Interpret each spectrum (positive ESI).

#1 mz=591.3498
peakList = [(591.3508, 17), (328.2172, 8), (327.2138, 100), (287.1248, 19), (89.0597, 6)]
Ion formula probably C31H52NaO9+. Another ion of the same compound would help confirm this. RT 4.4 min.
Assigned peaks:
  m/z 287.1248 C15H20NaO4+
  m/z 327.2138 C16H32NaO5+
  m/z 591.3508 C31H52NaO9+ (precursor)

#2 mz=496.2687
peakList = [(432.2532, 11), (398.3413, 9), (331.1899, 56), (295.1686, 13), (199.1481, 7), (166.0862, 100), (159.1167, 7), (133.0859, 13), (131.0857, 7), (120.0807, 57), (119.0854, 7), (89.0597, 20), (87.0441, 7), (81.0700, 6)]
Ion formula probably C29H38NO6+. RT 4.3 min.
Assigned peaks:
  m/z 81.0700 C6H9+
  m/z 87.0441 C4H7O2+
  m/z 119.0854 C9H11+
  m/z 120.0807 C8H10N+
  m/z 131.0857 C10H11+
  m/z 159.1167 C12H15+
  m/z 166.0862 C9H12NO2+
  m/z 199.1481 C15H19+
  m/z 295.1686 C20H23O2+
  m/z 331.1899 C20H27O4+
  m/z 432.2532 C28H34NO3+ loss of CH2O2 + H2O

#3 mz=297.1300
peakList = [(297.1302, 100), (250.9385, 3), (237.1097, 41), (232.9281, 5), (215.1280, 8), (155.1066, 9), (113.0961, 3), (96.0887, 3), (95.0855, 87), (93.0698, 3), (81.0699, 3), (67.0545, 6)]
C13H22NaO6+; most likely C13H22O6 as [M+Na]+. No structure assigned. RT 4.4 min.
Structure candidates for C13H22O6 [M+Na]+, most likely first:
  (3,5-diacetyloxy-2,4-dimethylpentyl) acetate, CC(=O)OCC(C)C(OC(C)=O)C(C)COC(C)=O, p=0.05
  2,2-bis(acetyloxymethyl)pentyl acetate, CCCC(COC(C)=O)(COC(C)=O)COC(C)=O, p=0.05
  4,7-diacetyloxyheptyl acetate, CC(=O)OCCCC(CCCOC(C)=O)OC(C)=O, p=0.04
  something else, p=0.86
Assigned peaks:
  m/z 67.0545 C5H7+
  m/z 95.0855 C7H11+
  m/z 155.1066 C9H15O2+
  m/z 215.1280 C11H19O4+ loss of C2H3NaO2
  m/z 237.1097 C11H18NaO4+ loss of C2H4O2
  m/z 297.1302 C13H22NaO6+ (precursor)

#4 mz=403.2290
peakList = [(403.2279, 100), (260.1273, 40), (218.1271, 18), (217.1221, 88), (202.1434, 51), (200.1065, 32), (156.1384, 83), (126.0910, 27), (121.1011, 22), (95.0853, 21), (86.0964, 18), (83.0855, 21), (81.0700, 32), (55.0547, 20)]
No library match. Formula: undetermined. Low-mass fragments fit 156.1384 C9H18NO+, 121.1011 C9H13+, 95.0853 C7H11+, 86.0964 C5H12N+, 83.0855 C6H11+, 81.0700 C6H9+, 55.0547 C4H7+. RT 4.3 min.

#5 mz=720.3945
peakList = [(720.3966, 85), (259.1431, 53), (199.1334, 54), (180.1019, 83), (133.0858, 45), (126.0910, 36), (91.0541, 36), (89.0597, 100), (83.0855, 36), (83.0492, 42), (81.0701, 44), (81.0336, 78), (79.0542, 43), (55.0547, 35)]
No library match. Formula: undetermined. Low-mass fragments fit 91.0541 C7H7+, 89.0597 C4H9O2+, 83.0855 C6H11+, 83.0492 C5H7O+, 81.0701 C6H9+, 81.0336 C5H5O+, 79.0542 C6H7+, 55.0547 C4H7+. RT 4.3 min.

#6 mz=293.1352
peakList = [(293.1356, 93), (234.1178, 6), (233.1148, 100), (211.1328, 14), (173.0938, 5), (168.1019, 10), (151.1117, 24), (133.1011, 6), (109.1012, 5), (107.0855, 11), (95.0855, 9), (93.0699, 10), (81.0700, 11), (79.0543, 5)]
Ion formula probably C14H22NaO5+. RT 4.3 min.
Assigned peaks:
  m/z 79.0543 C6H7+
  m/z 81.0700 C6H9+
  m/z 93.0699 C7H9+
  m/z 95.0855 C7H11+
  m/z 107.0855 C8H11+
  m/z 109.1012 C8H13+
  m/z 151.1117 C10H15O+
  m/z 173.0938 C10H14NaO+
  m/z 211.1328 C12H19O3+ loss of C2H3NaO2
  m/z 233.1148 C12H18NaO3+ loss of C2H4O2
  m/z 293.1356 C14H22NaO5+ (precursor)

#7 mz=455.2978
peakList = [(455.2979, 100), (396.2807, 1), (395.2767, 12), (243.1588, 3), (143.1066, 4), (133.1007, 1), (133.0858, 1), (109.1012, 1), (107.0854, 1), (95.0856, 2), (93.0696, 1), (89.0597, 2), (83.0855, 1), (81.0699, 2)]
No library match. Formula: undetermined. Losses from the precursor: C2H4O2 to 395.2767. Low-mass fragments fit 143.1066 C8H15O2+, 109.1012 C8H13+, 107.0854 C8H11+, 95.0856 C7H11+, 93.0696 C7H9+, 89.0597 C4H9O2+, 83.0855 C6H11+, 81.0699 C6H9+. RT 4.4 min.

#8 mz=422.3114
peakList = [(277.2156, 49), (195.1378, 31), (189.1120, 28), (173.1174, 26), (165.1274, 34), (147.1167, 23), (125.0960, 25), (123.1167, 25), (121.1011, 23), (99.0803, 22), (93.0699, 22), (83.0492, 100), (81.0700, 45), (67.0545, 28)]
Likely the lipid MG 18:1;O3 (C21H40O7, [M+NH4]+). A better scan would help confirm this. RT 4.3 min.
Assigned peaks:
  m/z 67.0545 C5H7+
  m/z 81.0700 C6H9+
  m/z 83.0492 C5H7O+
  m/z 93.0699 C7H9+
  m/z 99.0803 C6H11O+
  m/z 121.1011 C9H13+
  m/z 123.1167 C9H15+
  m/z 125.0960 C8H13O+
  m/z 147.1167 C11H15+
  m/z 165.1274 C11H17O+
  m/z 173.1174 C9H17O3+
  m/z 189.1120 C9H17O4+
  m/z 195.1378 C12H19O2+
  m/z 277.2156 C18H29O2+

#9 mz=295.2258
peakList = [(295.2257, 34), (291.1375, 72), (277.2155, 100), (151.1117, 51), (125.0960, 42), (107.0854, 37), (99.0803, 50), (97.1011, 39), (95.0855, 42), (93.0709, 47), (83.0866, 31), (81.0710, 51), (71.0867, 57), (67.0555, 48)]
C18H31O3+; most likely C18H30O3 as [M+H]+. No structure assigned. Likely class: Fatty Acyls. RT 4.4 min.
Assigned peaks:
  m/z 95.0855 C7H11+
  m/z 97.1011 C7H13+
  m/z 99.0803 C6H11O+
  m/z 107.0854 C8H11+
  m/z 125.0960 C8H13O+
  m/z 151.1117 C10H15O+
  m/z 277.2155 C18H29O2+ loss of H2O
  m/z 295.2257 C18H31O3+ (precursor)

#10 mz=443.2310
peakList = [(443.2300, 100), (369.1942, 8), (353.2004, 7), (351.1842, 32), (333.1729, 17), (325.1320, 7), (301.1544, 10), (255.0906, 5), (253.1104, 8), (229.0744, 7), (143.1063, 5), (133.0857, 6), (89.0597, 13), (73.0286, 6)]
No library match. Formula: undetermined. Low-mass fragments fit 89.0597 C4H9O2+, 73.0286 C3H5O2+. RT 4.3 min.

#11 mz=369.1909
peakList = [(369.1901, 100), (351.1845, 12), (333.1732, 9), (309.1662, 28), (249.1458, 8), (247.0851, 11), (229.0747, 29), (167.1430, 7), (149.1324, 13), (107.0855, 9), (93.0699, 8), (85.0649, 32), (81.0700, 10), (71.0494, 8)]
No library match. Formula: undetermined. Low-mass fragments fit 149.1324 C11H17+, 107.0855 C8H11+, 93.0699 C7H9+, 85.0649 C5H9O+, 81.0700 C6H9+, 71.0494 C4H7O+. RT 4.4 min.

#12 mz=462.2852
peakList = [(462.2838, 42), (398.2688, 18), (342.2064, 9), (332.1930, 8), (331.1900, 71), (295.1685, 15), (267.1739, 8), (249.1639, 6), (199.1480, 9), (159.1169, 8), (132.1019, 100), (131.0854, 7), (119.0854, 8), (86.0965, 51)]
C26H40NO6+; most likely C26H39NO6 as [M+H]+. No structure assigned. RT 4.3 min.
Assigned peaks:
  m/z 86.0965 C5H12N+
  m/z 119.0854 C9H11+
  m/z 131.0854 C10H11+
  m/z 132.1019 C6H14NO2+
  m/z 159.1169 C12H15+
  m/z 199.1480 C15H19+
  m/z 249.1639 C19H21+
  m/z 267.1739 C19H23O+
  m/z 331.1900 C20H27O4+
  m/z 342.2064 C21H28NO3+
  m/z 398.2688 C25H36NO3+ loss of CH2O2 + H2O
  m/z 462.2838 C26H40NO6+ (precursor)

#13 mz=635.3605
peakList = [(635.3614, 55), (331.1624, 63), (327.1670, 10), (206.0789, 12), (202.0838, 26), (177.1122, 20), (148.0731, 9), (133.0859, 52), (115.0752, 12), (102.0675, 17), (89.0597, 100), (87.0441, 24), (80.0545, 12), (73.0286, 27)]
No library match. Formula: undetermined. Low-mass fragments fit 89.0597 C4H9O2+, 87.0441 C4H7O2+, 73.0286 C3H5O2+. RT 4.4 min.

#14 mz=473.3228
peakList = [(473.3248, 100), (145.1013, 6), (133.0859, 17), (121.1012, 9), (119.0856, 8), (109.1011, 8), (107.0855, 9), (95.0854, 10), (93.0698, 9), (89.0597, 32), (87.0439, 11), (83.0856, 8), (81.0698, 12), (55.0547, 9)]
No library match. Formula: undetermined. Low-mass fragments fit 145.1013 C11H13+, 121.1012 C9H13+, 119.0856 C9H11+, 109.1011 C8H13+, 107.0855 C8H11+, 95.0854 C7H11+, 93.0698 C7H9+, 89.0597 C4H9O2+, 87.0439 C4H7O2+, 83.0856 C6H11+, 81.0698 C6H9+, 55.0547 C4H7+. RT 4.3 min.

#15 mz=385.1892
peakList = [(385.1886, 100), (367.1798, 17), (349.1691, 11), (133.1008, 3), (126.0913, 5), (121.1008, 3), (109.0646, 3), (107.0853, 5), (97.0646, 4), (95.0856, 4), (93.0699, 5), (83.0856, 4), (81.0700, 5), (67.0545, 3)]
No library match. Candidate ion formulas, none certain: C25H25N2O2+, score 0.32. Losses from the precursor: H2O to 367.1798, 2 H2O to 349.1691. Low-mass fragments fit 121.1008 C9H13+, 107.0853 C8H11+, 95.0856 C7H11+, 93.0699 C7H9+, 83.0856 C6H11+, 81.0700 C6H9+, 67.0545 C5H7+. RT 4.3 min.

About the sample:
Species: Homo sapiens
Acquired on: Q Exactive
Study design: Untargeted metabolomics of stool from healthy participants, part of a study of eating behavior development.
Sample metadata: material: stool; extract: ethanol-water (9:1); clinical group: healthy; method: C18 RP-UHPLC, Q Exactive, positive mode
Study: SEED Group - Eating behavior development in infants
